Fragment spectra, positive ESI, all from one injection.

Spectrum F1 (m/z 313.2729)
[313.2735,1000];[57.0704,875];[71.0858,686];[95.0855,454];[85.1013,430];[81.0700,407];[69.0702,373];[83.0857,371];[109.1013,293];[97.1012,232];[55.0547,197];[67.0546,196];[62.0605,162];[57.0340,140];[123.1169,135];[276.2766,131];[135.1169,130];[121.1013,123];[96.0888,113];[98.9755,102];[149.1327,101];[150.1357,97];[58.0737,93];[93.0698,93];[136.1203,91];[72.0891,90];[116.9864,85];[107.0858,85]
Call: Tentatively the lipid MG 16:0 (C19H38O4, [M+H-H2O]+). RT = 452 s.
Peak formulas, by exact mass: 55.0547: C4H7+; 57.0340: C3H5O+; 57.0704: C4H9+; 67.0546: C5H7+; 69.0702: C5H9+; 71.0858: C5H11+; 81.0700: C6H9+; 83.0857: C6H11+; 85.1013: C6H13+; 93.0698: C7H9+; 95.0855: C7H11+; 97.1012: C7H13+; 107.0858: C8H11+; 109.1013: C8H13+; 123.1169: C9H15+; 135.1169: C10H15+; 149.1327: C11H17+; 313.2735: precursor

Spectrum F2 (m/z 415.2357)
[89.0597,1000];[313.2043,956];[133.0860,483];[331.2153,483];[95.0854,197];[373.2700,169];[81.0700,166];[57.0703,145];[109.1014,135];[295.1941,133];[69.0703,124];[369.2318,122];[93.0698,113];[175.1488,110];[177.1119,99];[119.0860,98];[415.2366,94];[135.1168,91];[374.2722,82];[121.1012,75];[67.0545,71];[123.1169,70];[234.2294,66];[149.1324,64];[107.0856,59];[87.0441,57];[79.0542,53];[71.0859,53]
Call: Precursor loses CH2O2 to 369.2318. Small ions: 149.1324 C11H17+, 135.1168 C10H15+, 123.1169 C9H15+, 119.0860 C9H11+, 109.1014 C8H13+, 107.0856 C8H11+, 95.0854 C7H11+, 93.0698 C7H9+, 89.0597 C4H9O2+, 87.0441 C4H7O2+, 81.0700 C6H9+, 79.0542 C6H7+, 71.0859 C5H11+, 69.0703 C5H9+, 67.0545 C5H7+, 57.0703 C4H9+. Possible markers: 89.0597 (polyethylene glycol unit). RT = 452 s

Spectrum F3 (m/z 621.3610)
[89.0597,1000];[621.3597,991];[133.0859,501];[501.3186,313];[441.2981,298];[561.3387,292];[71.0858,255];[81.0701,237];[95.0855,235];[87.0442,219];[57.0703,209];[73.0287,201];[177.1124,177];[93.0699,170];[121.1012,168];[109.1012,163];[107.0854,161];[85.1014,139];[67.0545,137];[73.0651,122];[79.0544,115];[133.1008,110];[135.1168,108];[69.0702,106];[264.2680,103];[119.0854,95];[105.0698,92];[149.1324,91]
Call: Precursor loses C2H4O2 to 561.3387, C6H12O6 to 441.2981. Ranked ion formulas (unconfirmed): C34H53O10+ (score 0.59, explains 94%). If C34H53O10+: peaks explained: 501.3186 C30H45O6+, 441.2981 C28H41O4+, 149.1324 C11H17+, 135.1168 C10H15+, 119.0854 C9H11+, 109.1012 C8H13+, 107.0854 C8H11+, 105.0698 C8H9+, 95.0855 C7H11+, 93.0699 C7H9+, 87.0442 C4H7O2+, 85.1014 C6H13+, 81.0701 C6H9+, 79.0544 C6H7+, 73.0651 C4H9O+, 73.0287 C3H5O2+, 71.0858 C5H11+, 69.0702 C5H9+, 67.0545 C5H7+, 57.0703 C4H9+. RT = 453 s

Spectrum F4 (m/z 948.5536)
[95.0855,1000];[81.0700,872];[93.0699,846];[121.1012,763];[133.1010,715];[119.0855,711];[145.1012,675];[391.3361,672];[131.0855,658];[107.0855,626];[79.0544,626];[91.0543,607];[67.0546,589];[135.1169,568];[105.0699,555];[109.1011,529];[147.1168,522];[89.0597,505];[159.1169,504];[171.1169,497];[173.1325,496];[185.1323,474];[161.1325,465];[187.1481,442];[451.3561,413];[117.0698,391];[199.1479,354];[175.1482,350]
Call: Ion C47H82NO18+, likely [M+NH4]+ of C47H78O18; structure open. RT = 454 s.
Peak formulas, by exact mass: 67.0546: C5H7+; 79.0544: C6H7+; 81.0700: C6H9+; 89.0597: C4H9O2+; 91.0543: C7H7+; 93.0699: C7H9+; 95.0855: C7H11+; 105.0699: C8H9+; 107.0855: C8H11+; 109.1011: C8H13+; 117.0698: C9H9+; 119.0855: C9H11+; 131.0855: C10H11+; 135.1169: C10H15+; 145.1012: C11H13+; 147.1168: C11H15+; 159.1169: C12H15+; 161.1325: C12H17+; 171.1169: C13H15+; 173.1325: C13H17+; 175.1482: C13H19+; 185.1323: C14H17+; 187.1481: C14H19+; 199.1479: C15H19+; 391.3361: C29H43+; 451.3561: C31H47O2+

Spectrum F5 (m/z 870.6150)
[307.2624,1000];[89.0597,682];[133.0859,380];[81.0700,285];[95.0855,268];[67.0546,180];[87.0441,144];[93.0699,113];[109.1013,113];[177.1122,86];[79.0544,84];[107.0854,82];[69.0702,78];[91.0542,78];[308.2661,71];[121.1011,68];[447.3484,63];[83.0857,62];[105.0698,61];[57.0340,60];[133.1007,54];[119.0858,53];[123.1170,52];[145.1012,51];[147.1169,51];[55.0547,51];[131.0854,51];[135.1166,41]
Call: Best ion formula, uncertain: C44H88NO15+. RT = 454 s.
Peak formulas, by exact mass: 55.0547: C4H7+; 57.0340: C3H5O+; 67.0546: C5H7+; 69.0702: C5H9+; 79.0544: C6H7+; 81.0700: C6H9+; 83.0857: C6H11+; 87.0441: C4H7O2+; 89.0597: C4H9O2+; 91.0542: C7H7+; 93.0699: C7H9+; 95.0855: C7H11+; 105.0698: C8H9+; 107.0854: C8H11+; 109.1013: C8H13+; 119.0858: C9H11+; 123.1170: C9H15+; 131.0854: C10H11+; 135.1166: C10H15+; 145.1012: C11H13+; 147.1169: C11H15+; 177.1122: C8H17O4+; 307.2624: C20H35O2+; 447.3484: C28H47O4+
Structure candidates for C44H84O15 [M+NH4]+, most likely first: CCCCCC=CCC=CCCCCCCCC(=O)OCCOCCOCCOCCOCCOCCOCCOCCOCCOCCOCCOCCOCCO (in silico), p=14%; not listed, p=86%

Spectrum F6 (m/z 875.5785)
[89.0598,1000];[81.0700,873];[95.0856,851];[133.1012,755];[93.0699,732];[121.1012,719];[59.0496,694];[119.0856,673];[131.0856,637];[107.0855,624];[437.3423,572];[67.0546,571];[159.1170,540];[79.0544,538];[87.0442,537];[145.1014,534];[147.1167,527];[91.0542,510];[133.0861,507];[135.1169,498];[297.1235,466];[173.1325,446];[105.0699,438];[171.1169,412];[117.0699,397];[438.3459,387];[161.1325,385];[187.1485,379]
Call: Small ions: 173.1325 C13H17+, 171.1169 C13H15+, 161.1325 C12H17+, 159.1170 C12H15+, 147.1167 C11H15+, 145.1014 C11H13+, 135.1169 C10H15+, 131.0856 C10H11+, 119.0856 C9H11+, 117.0699 C9H9+, 107.0855 C8H11+, 105.0699 C8H9+, 95.0856 C7H11+, 93.0699 C7H9+, 91.0542 C7H7+, 89.0598 C4H9O2+, 87.0442 C4H7O2+, 81.0700 C6H9+, 79.0544 C6H7+, 67.0546 C5H7+, 59.0496 C3H7O+. Possible markers: 91.0542 (benzyl or tropylium), 89.0598 (polyethylene glycol unit). RT = 455 s

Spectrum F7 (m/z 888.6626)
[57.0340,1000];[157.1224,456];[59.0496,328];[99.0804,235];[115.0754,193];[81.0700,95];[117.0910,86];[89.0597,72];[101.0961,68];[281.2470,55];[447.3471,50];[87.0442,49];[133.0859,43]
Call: Best ion formula, uncertain: C45H94NO15+. RT = 455 s.
Peak formulas, by exact mass: 57.0340: C3H5O+; 59.0496: C3H7O+; 81.0700: C6H9+; 87.0442: C4H7O2+; 89.0597: C4H9O2+; 99.0804: C6H11O+; 101.0961: C6H13O+; 115.0754: C6H11O2+; 117.0910: C6H13O2+; 157.1224: C9H17O2+; 281.2470: C18H33O2+; 447.3471: C28H47O4+
Structure candidates for C45H90O15 [M+NH4]+, most likely first: C=CCOC(C)COC(C)COC(C)COC(C)COC(C)COC(C)COC(C)COC(C)COC(C)COC(C)COC(C)COC(C)COC(C)COC(C)CO (in silico), p=10%; not listed, p=90%

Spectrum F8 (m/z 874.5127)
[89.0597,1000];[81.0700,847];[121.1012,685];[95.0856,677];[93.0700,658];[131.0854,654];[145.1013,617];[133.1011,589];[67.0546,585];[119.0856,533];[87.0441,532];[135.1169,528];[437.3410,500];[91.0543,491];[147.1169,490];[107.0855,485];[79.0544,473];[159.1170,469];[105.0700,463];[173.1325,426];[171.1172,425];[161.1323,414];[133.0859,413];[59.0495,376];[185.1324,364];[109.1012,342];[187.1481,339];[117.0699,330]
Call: Best ion formula, uncertain: C44H76NO16+. RT = 456 s.
Peak formulas, by exact mass: 59.0495: C3H7O+; 67.0546: C5H7+; 79.0544: C6H7+; 81.0700: C6H9+; 87.0441: C4H7O2+; 89.0597: C4H9O2+; 91.0543: C7H7+; 93.0700: C7H9+; 95.0856: C7H11+; 105.0700: C8H9+; 107.0855: C8H11+; 109.1012: C8H13+; 117.0699: C9H9+; 119.0856: C9H11+; 131.0854: C10H11+; 135.1169: C10H15+; 145.1013: C11H13+; 147.1169: C11H15+; 159.1170: C12H15+; 161.1323: C12H17+; 171.1172: C13H15+; 173.1325: C13H17+; 185.1324: C14H17+; 187.1481: C14H19+; 437.3410: C30H45O2+

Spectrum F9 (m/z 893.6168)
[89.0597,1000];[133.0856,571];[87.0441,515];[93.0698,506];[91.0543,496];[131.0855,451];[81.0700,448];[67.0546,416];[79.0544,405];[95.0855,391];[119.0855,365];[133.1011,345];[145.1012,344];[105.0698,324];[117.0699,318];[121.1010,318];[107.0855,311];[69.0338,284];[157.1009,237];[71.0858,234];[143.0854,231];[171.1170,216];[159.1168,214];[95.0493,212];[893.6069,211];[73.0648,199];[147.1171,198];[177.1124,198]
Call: Small ions: 171.1170 C13H15+, 159.1168 C12H15+, 157.1009 C12H13+, 147.1171 C11H15+, 145.1012 C11H13+, 143.0854 C11H11+, 131.0855 C10H11+, 119.0855 C9H11+, 117.0699 C9H9+, 107.0855 C8H11+, 105.0698 C8H9+, 95.0855 C7H11+, 95.0493 C6H7O+, 93.0698 C7H9+, 91.0543 C7H7+, 89.0597 C4H9O2+, 87.0441 C4H7O2+, 81.0700 C6H9+, 79.0544 C6H7+, 73.0648 C4H9O+, 71.0858 C5H11+, 69.0338 C4H5O+, 67.0546 C5H7+. Possible markers: 91.0543 (benzyl or tropylium), 89.0597 (polyethylene glycol unit). RT = 456 s

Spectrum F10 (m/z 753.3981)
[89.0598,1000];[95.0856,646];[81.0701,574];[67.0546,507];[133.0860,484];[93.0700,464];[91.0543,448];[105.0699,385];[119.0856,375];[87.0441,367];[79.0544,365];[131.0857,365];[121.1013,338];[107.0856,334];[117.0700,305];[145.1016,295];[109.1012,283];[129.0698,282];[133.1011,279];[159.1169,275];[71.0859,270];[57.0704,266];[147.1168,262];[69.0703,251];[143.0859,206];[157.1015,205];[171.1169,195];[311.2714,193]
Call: Small ions: 171.1169 C13H15+, 159.1169 C12H15+, 157.1015 C12H13+, 147.1168 C11H15+, 145.1016 C11H13+, 143.0859 C11H11+, 131.0857 C10H11+, 129.0698 C10H9+, 119.0856 C9H11+, 117.0700 C9H9+, 109.1012 C8H13+, 107.0856 C8H11+, 105.0699 C8H9+, 95.0856 C7H11+, 93.0700 C7H9+, 91.0543 C7H7+, 89.0598 C4H9O2+, 87.0441 C4H7O2+, 81.0701 C6H9+, 79.0544 C6H7+, 71.0859 C5H11+, 69.0703 C5H9+, 67.0546 C5H7+, 57.0704 C4H9+. Possible markers: 91.0543 (benzyl or tropylium), 89.0598 (polyethylene glycol unit). RT = 457 s

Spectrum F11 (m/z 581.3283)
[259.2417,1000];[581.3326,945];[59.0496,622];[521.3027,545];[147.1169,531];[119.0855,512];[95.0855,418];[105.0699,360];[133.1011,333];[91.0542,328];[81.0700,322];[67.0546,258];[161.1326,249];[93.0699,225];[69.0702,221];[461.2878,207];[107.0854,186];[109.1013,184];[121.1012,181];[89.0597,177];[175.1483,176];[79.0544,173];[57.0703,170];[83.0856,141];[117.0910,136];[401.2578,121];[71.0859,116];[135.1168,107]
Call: Small ions: 161.1326 C12H17+, 147.1169 C11H15+, 135.1168 C10H15+, 119.0855 C9H11+, 117.0910 C6H13O2+, 109.1013 C8H13+, 107.0854 C8H11+, 105.0699 C8H9+, 95.0855 C7H11+, 93.0699 C7H9+, 91.0542 C7H7+, 89.0597 C4H9O2+, 83.0856 C6H11+, 81.0700 C6H9+, 79.0544 C6H7+, 71.0859 C5H11+, 69.0702 C5H9+, 67.0546 C5H7+, 59.0496 C3H7O+, 57.0703 C4H9+. Possible markers: 91.0542 (benzyl or tropylium), 89.0597 (polyethylene glycol unit). RT = 461 s

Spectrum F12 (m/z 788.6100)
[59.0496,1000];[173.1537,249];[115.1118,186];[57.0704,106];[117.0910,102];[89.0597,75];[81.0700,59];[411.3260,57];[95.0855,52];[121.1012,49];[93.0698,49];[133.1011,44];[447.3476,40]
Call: Ion C40H86NO13+, likely [M+NH4]+ of C40H82O13; structure open. RT = 461 s.
Peak formulas, by exact mass: 57.0704: C4H9+; 59.0496: C3H7O+; 81.0700: C6H9+; 89.0597: C4H9O2+; 93.0698: C7H9+; 95.0855: C7H11+; 115.1118: C7H15O+; 117.0910: C6H13O2+; 173.1537: C10H21O2+; 411.3260: C28H43O2+
Structure candidates for C40H82O13 [M+NH4]+, most likely first: CCCCOCC(C)OCC(C)OCC(C)OCC(C)OCC(C)OCC(C)OCC(C)OCC(C)OCC(C)OCC(C)OCC(C)OCC(C)O, p=40%; CCCCOC(C)COC(C)COC(C)COC(C)COC(C)COC(C)COC(C)COC(C)COC(C)COC(C)COC(C)COC(C)CO, p=26%; not listed, p=34%

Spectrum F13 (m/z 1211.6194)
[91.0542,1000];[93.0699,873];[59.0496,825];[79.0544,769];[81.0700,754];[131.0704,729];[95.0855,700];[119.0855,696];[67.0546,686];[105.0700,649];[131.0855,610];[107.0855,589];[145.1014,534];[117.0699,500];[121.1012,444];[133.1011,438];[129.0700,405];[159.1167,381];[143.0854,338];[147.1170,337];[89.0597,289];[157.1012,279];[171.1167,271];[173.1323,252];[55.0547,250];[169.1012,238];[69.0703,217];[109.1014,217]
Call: Small ions: 173.1323 C13H17+, 171.1167 C13H15+, 169.1012 C13H13+, 159.1167 C12H15+, 157.1012 C12H13+, 147.1170 C11H15+, 145.1014 C11H13+, 143.0854 C11H11+, 131.0855 C10H11+, 131.0704 C6H11O3+, 129.0700 C10H9+, 119.0855 C9H11+, 117.0699 C9H9+, 109.1014 C8H13+, 107.0855 C8H11+, 105.0700 C8H9+, 95.0855 C7H11+, 93.0699 C7H9+, 91.0542 C7H7+, 89.0597 C4H9O2+, 81.0700 C6H9+, 79.0544 C6H7+, 69.0703 C5H9+, 67.0546 C5H7+, 59.0496 C3H7O+, 55.0547 C4H7+. Possible markers: 91.0542 (benzyl or tropylium), 89.0597 (polyethylene glycol unit). RT = 461 s

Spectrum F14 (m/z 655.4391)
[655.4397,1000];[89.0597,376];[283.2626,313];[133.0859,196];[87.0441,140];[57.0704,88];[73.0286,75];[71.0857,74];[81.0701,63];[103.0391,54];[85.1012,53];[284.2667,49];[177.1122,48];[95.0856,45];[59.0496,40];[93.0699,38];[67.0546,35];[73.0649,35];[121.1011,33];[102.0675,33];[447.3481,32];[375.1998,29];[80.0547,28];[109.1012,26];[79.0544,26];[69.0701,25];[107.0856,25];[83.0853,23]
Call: Ion C34H64NaO10+, likely [M+Na]+ of C34H64O10; structure open. This ion alone may not settle the call. RT = 462 s.
Peak formulas, by exact mass: 57.0704: C4H9+; 59.0496: C3H7O+; 67.0546: C5H7+; 69.0701: C5H9+; 71.0857: C5H11+; 73.0286: C3H5O2+; 73.0649: C4H9O+; 79.0544: C6H7+; 81.0701: C6H9+; 83.0853: C6H11+; 85.1012: C6H13+; 87.0441: C4H7O2+; 93.0699: C7H9+; 95.0856: C7H11+; 103.0391: C4H7O3+; 107.0856: C8H11+; 109.1012: C8H13+; 283.2626: C18H35O2+; 655.4397: precursor

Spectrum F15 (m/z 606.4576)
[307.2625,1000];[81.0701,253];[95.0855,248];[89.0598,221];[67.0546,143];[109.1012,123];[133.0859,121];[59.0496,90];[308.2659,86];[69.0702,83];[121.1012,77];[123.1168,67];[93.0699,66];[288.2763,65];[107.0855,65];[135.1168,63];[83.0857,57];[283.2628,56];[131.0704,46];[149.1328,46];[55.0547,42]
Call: Ion C32H64NO9+, likely [M+NH4]+ of C32H60O9; structure open. Likely class: Fatty Acyls. RT = 463 s.
Peak formulas, by exact mass: 55.0547: C4H7+; 59.0496: C3H7O+; 67.0546: C5H7+; 69.0702: C5H9+; 81.0701: C6H9+; 83.0857: C6H11+; 93.0699: C7H9+; 95.0855: C7H11+; 107.0855: C8H11+; 109.1012: C8H13+; 123.1168: C9H15+; 131.0704: C6H11O3+; 135.1168: C10H15+; 149.1328: C11H17+; 283.2628: C18H35O2+; 307.2625: C20H35O2+
Structure candidates for C32H60O9 [M+NH4]+, most likely first: CCCCCC=CCC=CCCCCCCCC(=O)OCCOCCOCCOCCOCCOCCOCCO (in silico), p=18%; not listed, p=82%

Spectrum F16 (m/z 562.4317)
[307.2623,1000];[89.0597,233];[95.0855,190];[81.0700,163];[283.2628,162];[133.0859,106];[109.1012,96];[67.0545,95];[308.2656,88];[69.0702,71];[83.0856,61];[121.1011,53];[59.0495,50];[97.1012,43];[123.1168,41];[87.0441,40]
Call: [M+NH4]+ of C30H56O8; a weak lead is CCCCCC=CCC=CCCCCCCCC(=O)OCCOCCOCCOCCOCCOCCO or something close to it. RT = 464 s.
Peak formulas, by exact mass: 59.0495: C3H7O+; 67.0545: C5H7+; 69.0702: C5H9+; 81.0700: C6H9+; 83.0856: C6H11+; 87.0441: C4H7O2+; 95.0855: C7H11+; 97.1012: C7H13+; 109.1012: C8H13+; 123.1168: C9H15+; 283.2628: C18H35O2+; 307.2623: C20H35O2+
Structure candidates for C30H56O8 [M+NH4]+, most likely first: CCCCCC=CCC=CCCCCCCCC(=O)OCCOCCOCCOCCOCCOCCO, p=62%; not listed, p=38%

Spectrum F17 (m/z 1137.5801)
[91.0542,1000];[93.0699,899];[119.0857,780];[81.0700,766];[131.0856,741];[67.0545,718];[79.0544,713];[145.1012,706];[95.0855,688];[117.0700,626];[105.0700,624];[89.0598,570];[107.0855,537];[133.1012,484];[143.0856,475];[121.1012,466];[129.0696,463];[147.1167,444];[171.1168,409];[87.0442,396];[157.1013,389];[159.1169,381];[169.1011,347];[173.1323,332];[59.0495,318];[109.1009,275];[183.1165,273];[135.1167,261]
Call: Small ions: 173.1323 C13H17+, 171.1168 C13H15+, 169.1011 C13H13+, 159.1169 C12H15+, 157.1013 C12H13+, 147.1167 C11H15+, 145.1012 C11H13+, 143.0856 C11H11+, 135.1167 C10H15+, 131.0856 C10H11+, 129.0696 C10H9+, 119.0857 C9H11+, 117.0700 C9H9+, 109.1009 C8H13+, 107.0855 C8H11+, 105.0700 C8H9+, 95.0855 C7H11+, 93.0699 C7H9+, 91.0542 C7H7+, 89.0598 C4H9O2+, 87.0442 C4H7O2+, 81.0700 C6H9+, 79.0544 C6H7+, 67.0545 C5H7+, 59.0495 C3H7O+. Possible markers: 91.0542 (benzyl or tropylium), 89.0598 (polyethylene glycol unit). RT = 466 s

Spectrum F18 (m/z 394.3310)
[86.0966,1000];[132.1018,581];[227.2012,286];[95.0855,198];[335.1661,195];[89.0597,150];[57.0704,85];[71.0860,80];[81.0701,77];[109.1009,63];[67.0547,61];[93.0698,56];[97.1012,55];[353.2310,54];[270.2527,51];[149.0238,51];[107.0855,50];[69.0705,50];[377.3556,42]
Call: Tentatively the lipid FA 18:2 amide of leucine (C24H43NO3, [M+H]+). A better scan would help confirm this. RT = 466 s.
Peak formulas, by exact mass: 57.0704: C4H9+; 67.0547: C5H7+; 69.0705: C5H9+; 71.0860: C5H11+; 81.0701: C6H9+; 86.0966: C5H12N+; 93.0698: C7H9+; 95.0855: C7H11+; 97.1012: C7H13+; 107.0855: C8H11+; 109.1009: C8H13+; 132.1018: C6H14NO2+; 227.2012: C14H27O2+

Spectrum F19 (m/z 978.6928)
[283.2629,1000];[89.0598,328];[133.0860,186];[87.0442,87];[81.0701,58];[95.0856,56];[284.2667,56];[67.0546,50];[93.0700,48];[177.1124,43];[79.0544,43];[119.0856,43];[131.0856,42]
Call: Ion C48H100NO18+, likely [M+NH4]+ of C48H96O18; structure open. RT = 470 s.
Peak formulas, by exact mass: 67.0546: C5H7+; 79.0544: C6H7+; 81.0701: C6H9+; 87.0442: C4H7O2+; 89.0598: C4H9O2+; 93.0700: C7H9+; 95.0856: C7H11+; 119.0856: C9H11+; 131.0856: C10H11+; 177.1124: C8H17O4+; 283.2629: C18H35O2+
Structure candidates for C48H96O18 [M+NH4]+, most likely first: CCCCCCCCCCCCCCCC(=O)OCCOCCOCCOCCOCCOCCOCCOCCOCCOCCOCCOCCOCCOCCOCCOCCO (in silico), p=21%; not listed, p=79%

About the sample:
Organism or sample type: Homo sapiens
Mass spectrometer: Q Exactive
Study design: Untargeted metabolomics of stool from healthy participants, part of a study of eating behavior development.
Run details: extract: ethanol-water (9:1); clinical group: healthy; material: stool; method: C18 RP-UHPLC, Q Exactive, positive mode
Data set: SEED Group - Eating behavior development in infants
